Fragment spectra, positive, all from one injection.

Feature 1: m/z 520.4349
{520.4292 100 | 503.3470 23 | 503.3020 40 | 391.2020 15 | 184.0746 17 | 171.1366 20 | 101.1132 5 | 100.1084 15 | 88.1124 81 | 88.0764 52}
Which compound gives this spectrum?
Fragments with one fitting formula: 88.1124 C5H14N+, 88.0764 C4H10NO+. No formula scored well. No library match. Observed at 302 s.

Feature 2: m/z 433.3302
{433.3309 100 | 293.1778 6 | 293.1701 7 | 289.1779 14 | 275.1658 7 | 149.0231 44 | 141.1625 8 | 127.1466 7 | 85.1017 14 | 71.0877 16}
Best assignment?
Composition C27H45O4+; not identified further. A better scan would help confirm this. Observed at 301 s.

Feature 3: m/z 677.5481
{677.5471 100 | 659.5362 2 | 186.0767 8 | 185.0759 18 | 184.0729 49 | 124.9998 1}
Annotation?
Likely the lipid SM 32:1;O2 (C37H75N2O6P, [M+H]+). What was isolated is the M+2 isotope of that ion. Observed at 305 s.

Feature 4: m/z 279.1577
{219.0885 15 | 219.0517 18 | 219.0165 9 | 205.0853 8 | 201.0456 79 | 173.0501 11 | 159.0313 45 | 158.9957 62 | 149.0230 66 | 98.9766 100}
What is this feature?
Best ion formula, uncertain: C16H23O4+. May be an in-source fragment. Some main peaks are unassigned, so the spectrum may be mixed. Observed at 301 s.

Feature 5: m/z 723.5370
{723.5389 100 [C39H77N2NaO6P+ precursor] | 664.4665 31 [C36H68NNaO6P+] | 540.4742 21}
Which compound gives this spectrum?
Tentatively the lipid SM 34:2;O2 (C39H77N2O6P, [M+Na]+). Observed at 313 s.

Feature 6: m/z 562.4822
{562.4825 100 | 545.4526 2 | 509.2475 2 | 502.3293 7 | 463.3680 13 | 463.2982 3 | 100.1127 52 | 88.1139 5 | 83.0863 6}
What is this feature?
Fragments with one fitting formula: 100.1127 C6H14N+, 83.0863 C6H11+. Candidate ion formulas, none certain: C35H64NO4+ 0.73. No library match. Observed at 300 s.

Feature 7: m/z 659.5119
{659.5099 100 [C36H72N2O6P+ precursor] | 641.4962 16 | 624.4895 16 | 598.4572 9 [C34H65NO5P+] | 518.4929 91 [C34H64NO2+] | 500.4806 41 [C34H62NO+] | 470.3510 2 | 454.3991 3 | 280.2614 3 | 262.2505 12}
What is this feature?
Tentatively the lipid PE-Cer 34:2;O2 (C36H71N2O6P, [M+H]+). Observed at 321 s.

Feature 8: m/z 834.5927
{834.5915 100 [C44H84NO13+ precursor] | 816.5835 87 [C44H82NO12+] | 774.5148 3 | 654.5294 4 [C38H72NO7+] | 510.4882 13 [C32H64NO3+] | 492.4781 81 [C32H62NO2+] | 474.4660 11 [C32H60NO+] | 444.3831 7 [C29H50NO2+] | 264.2695 7 [C18H34N+] | 236.2374 15 [C16H30N+]}
What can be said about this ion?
Tentatively the lipid Hex2Cer 32:1;O2 (C44H83NO13, [M+H]+). Observed at 308 s.

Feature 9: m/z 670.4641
{670.4650 49 [C40H64NO7+ precursor] | 653.4399 100 [C40H61O7+] | 533.3704 6 | 519.3655 5 [C31H51O6+] | 413.3241 2 | 385.2949 2 | 119.0861 21 [C9H11+]}
Annotation?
C40H64NO7+; most likely C40H60O7 as [M+NH4]+. No structure assigned. Observed at 321 s.
Ranked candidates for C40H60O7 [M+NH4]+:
- CCCCCCCCCCCCCCCCCC(=O)OCC(O)C1OC(c2ccc(C)cc2)OC2COC(c3ccc(C)cc3)OC21 30%
- CCCCCCCCCCCCCCCCCC(=O)OCC(O)C1OC(c2ccc(C)c(C)c2)OC2COC(c3ccccc3)OC21 (in silico) 3%
- CCCCCCCCCCCCCCCC(=O)OCC(O)C1OC(c2ccc(CC)cc2)OC2COC(c3ccc(CC)cc3)OC21 (in silico) 3%
- none of these 64%

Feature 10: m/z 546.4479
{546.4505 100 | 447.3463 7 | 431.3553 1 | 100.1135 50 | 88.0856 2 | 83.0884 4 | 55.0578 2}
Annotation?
Best ion formula, uncertain: C34H60NO4+. A better scan would help confirm this. Observed at 321 s.

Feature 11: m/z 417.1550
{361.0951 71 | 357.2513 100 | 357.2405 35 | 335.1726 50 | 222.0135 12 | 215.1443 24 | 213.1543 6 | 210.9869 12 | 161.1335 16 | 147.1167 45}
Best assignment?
Losses from the precursor: C4H8 to 361.0951. Fragments with one fitting formula: 161.1335 C12H17+, 147.1167 C11H15+. No formula scored well. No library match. Observed at 306 s.

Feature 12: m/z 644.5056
{644.5083 100 [C36H70NO8+ precursor] | 627.4810 6 [C36H67O8+] | 609.4720 76 [C36H65O7+] | 483.3689 97 [C28H51O6+] | 465.3613 2 | 439.3763 48 [C27H51O4+] | 371.2432 21 [C20H35O6+] | 227.1277 23 [C12H19O4+] | 171.1009 5 [C9H15O3+]}
What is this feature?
Best ion formula, uncertain: C36H70NO8+. Observed at 307 s.

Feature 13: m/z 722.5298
{722.5306 100 [C38H77NO9P+ precursor] | 692.4427 1 | 663.4028 1 | 623.3600 2 | 623.3198 1 | 359.2574 1 [C23H35O3+] | 184.0729 21 [C5H15NO4P+] | 102.1255 1 | 101.1141 1 | 100.1130 3 [C6H14N+]}
Annotation?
C38H77NO9P+; most likely C38H76NO9P as [M+H]+. No structure assigned. Observed at 305 s.

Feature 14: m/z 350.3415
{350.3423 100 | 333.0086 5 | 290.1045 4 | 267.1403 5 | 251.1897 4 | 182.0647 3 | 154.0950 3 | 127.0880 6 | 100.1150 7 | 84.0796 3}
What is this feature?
Best ion formula, uncertain: C23H44NO+. The call may need more than this one scan. Observed at 301 s.

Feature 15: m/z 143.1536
{143.1544 100 [C8H19N2+ precursor] | 125.1076 1 | 102.0929 3 | 101.1083 15 [C5H13N2+] | 101.0362 1 | 84.0816 7 [C5H10N+] | 60.0473 1 | 59.0640 15}
Annotation?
C8H19N2+; most likely C8H18N2 as [M+H]+. No structure assigned. Observed at 301 s.
Ranked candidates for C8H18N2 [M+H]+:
- N,N'-di(propan-2-yl)ethene-1,2-diamine, CC(C)NC=CNC(C)C 6%
- N,N'-di(propan-2-yl)ethanimidamide, CC(=NC(C)C)NC(C)C 6%
- none of these 88%

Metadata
Organism or sample type: Homo sapiens
Material: plasma
Treatment: rest
Clinical group: healthy control
Method: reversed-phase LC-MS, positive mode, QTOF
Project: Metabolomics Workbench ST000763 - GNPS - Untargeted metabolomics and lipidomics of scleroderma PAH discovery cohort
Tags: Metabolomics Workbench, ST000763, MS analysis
